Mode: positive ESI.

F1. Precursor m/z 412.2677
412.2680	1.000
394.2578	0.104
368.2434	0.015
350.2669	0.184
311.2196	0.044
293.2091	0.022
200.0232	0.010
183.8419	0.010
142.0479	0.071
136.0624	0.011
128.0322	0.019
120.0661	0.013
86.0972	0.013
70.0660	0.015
Ion formula probably C20H39NNaO6+. Eluted at 749 s.
Structure candidates for C20H39NO6 [M+Na]+, most likely first: 0.34 sphingofungin B, CCCCCCC(O)CCCCCCC=CC(O)C(O)C(O)C(N)C(=O)O; 0.66 none of these
Peak formulas, by exact mass: 412.2680 C20H39NNaO6+ (precursor); 394.2578 C20H37NNaO5+ (loss of H2O); 368.2434 C18H35NNaO5+ (loss of C2H4O); 350.2669 C19H37NNaO3+ (loss of CH2O3); 311.2196 C16H32NaO4+; 293.2091 C16H30NaO3+; 142.0479 C4H9NNaO3+; 128.0322 C3H7NNaO3+; 120.0661 C4H10NO3+; 86.0972 C5H12N+; 70.0660 C4H8N+

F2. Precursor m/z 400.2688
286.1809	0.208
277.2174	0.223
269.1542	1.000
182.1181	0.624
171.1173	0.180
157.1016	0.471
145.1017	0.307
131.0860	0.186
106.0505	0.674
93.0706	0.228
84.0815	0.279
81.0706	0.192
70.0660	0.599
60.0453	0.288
Small ions: 171.1173 C13H15+, 157.1016 C12H13+, 145.1017 C11H13+, 131.0860 C10H11+, 106.0505 C3H8NO3+, 93.0706 C7H9+, 84.0815 C5H10N+, 81.0706 C6H9+. Possible markers: 84.0815 (lysine or pipecolate immonium). Eluted at 753 s.

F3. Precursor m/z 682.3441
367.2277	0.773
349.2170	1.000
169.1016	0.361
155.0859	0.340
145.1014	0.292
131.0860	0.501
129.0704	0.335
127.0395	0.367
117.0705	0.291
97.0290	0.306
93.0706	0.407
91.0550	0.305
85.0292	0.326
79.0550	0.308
Tentatively CC1CCCC=CC=CC(O)CC(O)CC=CC=CC(OC2OC(COC(=O)CCC(=O)O)C(O)C(O)C2O)CC=CC=CC(=O)O1 or a related isomer (C34H48O13, [M+NH4]+). Eluted at 756 s.
Structure candidates for C34H48O13 [M+NH4]+, most likely first: 0.16 Macrolactin W, CC1CCCC=CC=CC(O)CC(O)CC=CC=CC(OC(=O)CCC(=O)OC2OC(CO)C(O)C(O)C2O)CC=CC=CC(=O)O1; 0.14 CC1CCCC=CC=CC(O)CC(O)CC=CC=CC(OC2OC(COC(=O)CCC(=O)O)C(O)C(O)C2O)CC=CC=CC(=O)O1; 0.70 none of these
Peak formulas, by exact mass: 367.2277 C24H31O3+; 349.2170 C24H29O2+; 169.1016 C13H13+; 155.0859 C12H11+; 145.1014 C11H13+; 131.0860 C10H11+; 129.0704 C10H9+; 127.0395 C6H7O3+; 117.0705 C9H9+; 97.0290 C5H5O2+; 93.0706 C7H9+; 91.0550 C7H7+; 85.0292 C4H5O2+; 79.0550 C6H7+

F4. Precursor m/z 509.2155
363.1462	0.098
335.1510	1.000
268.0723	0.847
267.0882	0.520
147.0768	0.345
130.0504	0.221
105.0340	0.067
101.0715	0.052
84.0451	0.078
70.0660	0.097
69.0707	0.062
Ion formula probably C25H29N6O6+. Eluted at 748 s.
Structure candidates for C25H28N6O6 [M+H]+, most likely first: 0.20 CCC(C)C(NC(=O)c1cccc2nc3c(C(N)=O)cccc3nc12)C(=O)NC(CCC(N)=O)C(=O)O (in silico); 0.80 none of these
Peak formulas, by exact mass: 363.1462 C20H19N4O3+; 268.0723 C14H10N3O3+; 147.0768 C5H11N2O3+; 130.0504 C5H8NO3+; 105.0340 C7H5O+; 101.0715 C4H9N2O+; 84.0451 C4H6NO+; 70.0660 C4H8N+; 69.0707 C5H9+

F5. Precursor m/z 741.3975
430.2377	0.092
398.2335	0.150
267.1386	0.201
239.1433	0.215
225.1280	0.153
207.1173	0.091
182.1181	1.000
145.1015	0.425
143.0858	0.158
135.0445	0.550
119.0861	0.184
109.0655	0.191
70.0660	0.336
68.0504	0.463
Small ions: 145.1015 C11H13+, 143.0858 C11H11+, 119.0861 C9H11+, 109.0655 C7H9O+. Eluted at 759 s.

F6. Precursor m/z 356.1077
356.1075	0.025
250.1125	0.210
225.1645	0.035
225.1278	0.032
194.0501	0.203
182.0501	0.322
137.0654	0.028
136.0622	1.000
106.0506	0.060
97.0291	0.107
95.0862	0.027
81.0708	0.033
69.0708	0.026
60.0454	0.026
Small ions: 136.0622 C5H6N5+, 106.0506 C3H8NO3+, 97.0291 C5H5O2+. Possible markers: 136.0622 (protonated adenine). Eluted at 744 s.

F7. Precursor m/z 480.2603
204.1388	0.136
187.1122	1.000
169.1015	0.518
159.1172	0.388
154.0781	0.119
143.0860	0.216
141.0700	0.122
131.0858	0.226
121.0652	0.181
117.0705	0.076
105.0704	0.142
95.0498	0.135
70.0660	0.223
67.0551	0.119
Ion formula probably C25H38NO8+. Eluted at 768 s.
Peak formulas, by exact mass: 204.1388 C13H18NO+; 187.1122 C13H15O+; 169.1015 C13H13+; 159.1172 C12H15+; 154.0781 C12H10+•; 143.0860 C11H11+; 141.0700 C11H9+; 131.0858 C10H11+; 121.0652 C8H9O+; 117.0705 C9H9+; 105.0704 C8H9+; 95.0498 C6H7O+; 70.0660 C4H8N+; 67.0551 C5H7+

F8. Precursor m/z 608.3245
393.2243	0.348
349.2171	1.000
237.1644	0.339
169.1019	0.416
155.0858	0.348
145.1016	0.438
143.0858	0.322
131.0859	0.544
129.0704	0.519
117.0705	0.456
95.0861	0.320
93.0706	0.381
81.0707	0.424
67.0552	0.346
Small ions: 169.1019 C13H13+, 155.0858 C12H11+, 145.1016 C11H13+, 143.0858 C11H11+, 131.0859 C10H11+, 129.0704 C10H9+, 117.0705 C9H9+, 95.0861 C7H11+, 93.0706 C7H9+, 81.0707 C6H9+. Ranked ion formulas (unconfirmed): C35H46NO8+, score 0.21. Eluted at 756 s.

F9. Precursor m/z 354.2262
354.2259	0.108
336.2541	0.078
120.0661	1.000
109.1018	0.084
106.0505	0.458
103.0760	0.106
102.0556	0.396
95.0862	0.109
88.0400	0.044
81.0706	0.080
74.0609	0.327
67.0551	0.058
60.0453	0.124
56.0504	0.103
Small ions: 120.0661 C4H10NO3+, 109.1018 C8H13+, 106.0505 C3H8NO3+, 103.0760 C5H11O2+, 102.0556 C4H8NO2+, 95.0862 C7H11+, 81.0706 C6H9+. Ranked ion formulas (unconfirmed): C17H31F3NO3+, score 0.15. Eluted at 747 s.

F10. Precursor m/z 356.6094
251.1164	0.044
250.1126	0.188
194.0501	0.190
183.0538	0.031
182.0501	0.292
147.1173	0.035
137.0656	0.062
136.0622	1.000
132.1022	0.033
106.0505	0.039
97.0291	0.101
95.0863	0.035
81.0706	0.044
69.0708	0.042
Small ions: 136.0622 C5H6N5+, 97.0291 C5H5O2+. Possible markers: 136.0622 (protonated adenine). Eluted at 746 s.

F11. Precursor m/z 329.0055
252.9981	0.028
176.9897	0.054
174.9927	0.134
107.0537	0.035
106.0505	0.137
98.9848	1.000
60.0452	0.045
Small ions: 106.0505 C3H8NO3+. Ranked ion formulas (unconfirmed): C6H11N4O8P2+, score 0.42. Eluted at 770 s.

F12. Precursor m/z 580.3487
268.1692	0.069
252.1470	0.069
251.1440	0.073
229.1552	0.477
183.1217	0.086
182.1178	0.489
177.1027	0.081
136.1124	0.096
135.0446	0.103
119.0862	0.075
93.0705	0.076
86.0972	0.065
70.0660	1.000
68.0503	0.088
Ion formula probably C34H47N2O6+. What was isolated is the M+1 isotope of that ion. Eluted at 745 s.

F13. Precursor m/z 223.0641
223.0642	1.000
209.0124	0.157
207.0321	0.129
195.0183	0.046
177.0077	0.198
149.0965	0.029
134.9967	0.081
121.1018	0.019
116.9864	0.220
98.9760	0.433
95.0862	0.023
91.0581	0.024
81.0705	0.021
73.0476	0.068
Small ions: 95.0862 C7H11+. Eluted at 752 s.

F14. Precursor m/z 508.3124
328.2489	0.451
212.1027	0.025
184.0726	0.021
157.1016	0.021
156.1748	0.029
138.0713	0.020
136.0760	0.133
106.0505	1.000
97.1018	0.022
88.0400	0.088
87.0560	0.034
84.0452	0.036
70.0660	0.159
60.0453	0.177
Ion formula probably C24H46NO10+. Another ion of the same compound would help confirm this. Eluted at 776 s.
Peak formulas, by exact mass: 328.2489 C18H34NO4+; 136.0760 C8H10NO+; 106.0505 C3H8NO3+; 88.0400 C3H6NO2+; 70.0660 C4H8N+; 60.0453 C2H6NO+

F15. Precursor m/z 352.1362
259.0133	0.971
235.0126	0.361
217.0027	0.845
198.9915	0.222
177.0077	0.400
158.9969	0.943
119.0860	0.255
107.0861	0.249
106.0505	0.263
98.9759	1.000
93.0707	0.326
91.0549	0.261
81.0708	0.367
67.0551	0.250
Small ions: 119.0860 C9H11+, 107.0861 C8H11+, 106.0505 C3H8NO3+, 93.0707 C7H9+, 91.0549 C7H7+. Possible markers: 91.0549 (benzyl or tropylium). Eluted at 754 s.

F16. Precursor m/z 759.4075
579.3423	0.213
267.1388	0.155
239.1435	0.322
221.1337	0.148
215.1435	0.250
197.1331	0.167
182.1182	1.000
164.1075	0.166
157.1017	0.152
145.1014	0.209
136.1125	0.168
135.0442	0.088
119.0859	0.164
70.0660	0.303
Small ions: 164.1075 C10H14NO+, 157.1017 C12H13+, 145.1014 C11H13+, 136.1125 C9H14N+, 119.0859 C9H11+. Eluted at 778 s.

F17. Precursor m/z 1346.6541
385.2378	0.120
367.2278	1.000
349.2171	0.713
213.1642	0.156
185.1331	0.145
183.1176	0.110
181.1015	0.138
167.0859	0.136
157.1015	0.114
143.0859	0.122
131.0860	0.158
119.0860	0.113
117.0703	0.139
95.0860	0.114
Tentatively CC1CCCC=CC=CC(O)CC(O)CC=CC=CC(OC2OC(COC(=O)CCC(=O)O)C(O)C(O)C2O)CC=CC=CC(=O)O1 or a related isomer (C34H48O13, [2M+NH4]+). Another ion of the same compound would help confirm this. Eluted at 774 s.
Peak formulas, by exact mass: 385.2378 C24H33O4+; 367.2278 C24H31O3+; 349.2171 C24H29O2+; 213.1642 C16H21+; 185.1331 C14H17+; 183.1176 C14H15+; 181.1015 C14H13+; 167.0859 C13H11+; 157.1015 C12H13+; 143.0859 C11H11+; 131.0860 C10H11+; 119.0860 C9H11+; 117.0703 C9H9+; 95.0860 C7H11+

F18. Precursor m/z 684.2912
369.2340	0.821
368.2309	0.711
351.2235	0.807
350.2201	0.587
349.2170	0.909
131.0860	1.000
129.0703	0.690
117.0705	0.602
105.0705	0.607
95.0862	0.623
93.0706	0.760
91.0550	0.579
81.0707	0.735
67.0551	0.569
Small ions: 131.0860 C10H11+, 129.0703 C10H9+, 117.0705 C9H9+, 105.0705 C8H9+, 95.0862 C7H11+, 93.0706 C7H9+, 91.0550 C7H7+. Possible markers: 91.0550 (benzyl or tropylium). Eluted at 774 s.

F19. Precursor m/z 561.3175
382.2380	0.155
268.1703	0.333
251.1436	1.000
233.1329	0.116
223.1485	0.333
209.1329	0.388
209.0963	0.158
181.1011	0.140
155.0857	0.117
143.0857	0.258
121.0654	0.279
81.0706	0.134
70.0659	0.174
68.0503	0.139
Small ions: 155.0857 C12H11+, 143.0857 C11H11+, 121.0654 C8H9O+, 81.0706 C6H9+. Ranked ion formulas (unconfirmed): C30H45N2O8+, score 0.10. Eluted at 745 s.

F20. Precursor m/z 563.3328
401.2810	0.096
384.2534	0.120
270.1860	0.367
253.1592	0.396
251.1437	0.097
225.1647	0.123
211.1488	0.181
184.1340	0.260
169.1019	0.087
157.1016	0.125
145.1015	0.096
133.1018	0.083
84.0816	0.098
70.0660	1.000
Small ions: 169.1019 C13H13+, 157.1016 C12H13+, 145.1015 C11H13+, 133.1018 C10H13+, 84.0816 C5H10N+. Eluted at 759 s.

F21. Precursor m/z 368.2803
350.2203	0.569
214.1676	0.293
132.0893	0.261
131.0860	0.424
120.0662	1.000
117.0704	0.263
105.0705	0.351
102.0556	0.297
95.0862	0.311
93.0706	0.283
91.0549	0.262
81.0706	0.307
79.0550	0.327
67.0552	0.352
Ion formula probably C21H38NO4+. Eluted at 765 s.
Peak formulas, by exact mass: 131.0860 C10H11+; 120.0662 C4H10NO3+; 117.0704 C9H9+; 105.0705 C8H9+; 102.0556 C4H8NO2+; 95.0862 C7H11+; 93.0706 C7H9+; 91.0549 C7H7+; 81.0706 C6H9+; 79.0550 C6H7+; 67.0552 C5H7+

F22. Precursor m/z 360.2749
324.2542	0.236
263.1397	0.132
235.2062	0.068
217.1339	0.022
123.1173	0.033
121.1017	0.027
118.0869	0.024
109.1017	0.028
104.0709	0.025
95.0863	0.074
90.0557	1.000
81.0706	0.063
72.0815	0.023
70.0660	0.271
Neutral losses: 2 H2O to 324.2542. Ranked ion formulas (unconfirmed): C19H38NO5+, score 0.63. Assuming C19H38NO5+: fragments: 324.2542 C19H34NO3+, 235.2062 C16H27O+, 95.0863 C7H11+, 90.0557 C3H8NO2+, 81.0706 C6H9+, 70.0660 C4H8N+. Eluted at 754 s.

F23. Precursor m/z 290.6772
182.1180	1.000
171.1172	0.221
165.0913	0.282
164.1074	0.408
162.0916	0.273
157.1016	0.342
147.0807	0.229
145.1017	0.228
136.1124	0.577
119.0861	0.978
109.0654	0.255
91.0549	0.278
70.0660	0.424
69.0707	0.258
Unassigned. Eluted at 773 s.

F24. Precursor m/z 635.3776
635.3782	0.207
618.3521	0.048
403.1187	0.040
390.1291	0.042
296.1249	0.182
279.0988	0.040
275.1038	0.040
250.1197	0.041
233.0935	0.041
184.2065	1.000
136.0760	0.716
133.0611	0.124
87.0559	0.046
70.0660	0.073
Small ions: 136.0760 C8H10NO+. Possible markers: 136.0760 (tyrosine immonium). Eluted at 772 s.

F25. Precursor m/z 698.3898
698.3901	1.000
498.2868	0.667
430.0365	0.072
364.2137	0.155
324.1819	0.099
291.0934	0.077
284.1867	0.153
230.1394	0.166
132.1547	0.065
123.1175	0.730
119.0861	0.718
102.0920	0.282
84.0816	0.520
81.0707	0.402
Small ions: 123.1175 C9H15+, 119.0861 C9H11+, 102.0920 C5H12NO+, 84.0816 C5H10N+, 81.0707 C6H9+. Possible markers: 84.0816 (lysine or pipecolate immonium). Ranked ion formulas (unconfirmed): C37H57NNaO10+, score 0.23. Eluted at 766 s.

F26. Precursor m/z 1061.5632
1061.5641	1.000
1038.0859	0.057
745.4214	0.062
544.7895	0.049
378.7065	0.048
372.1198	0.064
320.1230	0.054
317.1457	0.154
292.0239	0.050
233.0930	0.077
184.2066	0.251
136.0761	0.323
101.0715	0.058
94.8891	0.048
Small ions: 136.0761 C8H10NO+, 101.0715 C4H9N2O+. Possible markers: 136.0761 (tyrosine immonium). Eluted at 751 s.

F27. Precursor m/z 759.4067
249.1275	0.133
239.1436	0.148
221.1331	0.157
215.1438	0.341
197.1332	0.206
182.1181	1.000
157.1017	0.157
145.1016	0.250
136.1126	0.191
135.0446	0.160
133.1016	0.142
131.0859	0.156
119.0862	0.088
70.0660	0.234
Small ions: 157.1017 C12H13+, 145.1016 C11H13+, 136.1126 C9H14N+, 133.1016 C10H13+, 131.0859 C10H11+, 119.0862 C9H11+. Eluted at 757 s.

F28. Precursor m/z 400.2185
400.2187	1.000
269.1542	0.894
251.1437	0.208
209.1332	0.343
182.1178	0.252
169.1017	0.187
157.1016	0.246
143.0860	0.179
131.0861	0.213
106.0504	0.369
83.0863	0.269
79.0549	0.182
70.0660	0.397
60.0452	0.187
Small ions: 169.1017 C13H13+, 157.1016 C12H13+, 143.0860 C11H11+, 131.0861 C10H11+, 106.0504 C3H8NO3+, 83.0863 C6H11+, 79.0549 C6H7+. Eluted at 761 s.

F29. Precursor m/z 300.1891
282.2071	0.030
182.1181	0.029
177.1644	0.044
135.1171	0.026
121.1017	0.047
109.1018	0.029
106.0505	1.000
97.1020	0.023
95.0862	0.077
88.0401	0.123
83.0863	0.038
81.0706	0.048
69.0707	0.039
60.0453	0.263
Small ions: 106.0505 C3H8NO3+, 95.0862 C7H11+, 88.0401 C3H6NO2+. Eluted at 743 s.

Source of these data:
Sample origin: Bacillus amyloliquefaciens
Instrument: Q Exactive
Preparation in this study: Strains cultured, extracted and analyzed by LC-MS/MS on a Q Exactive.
Study design: Soil bacterial isolates from a citizen-science antibiotic discovery project were grown and extracted for LC-MS/MS. The dataset was used to mine non-ribosomal peptides by matching spectra to genomes. Runs are one per strain plus blanks or controls, with no treatment groups.
Strain: GZYCT-4
Data set: Tiny Earth JGI strains Batch 1
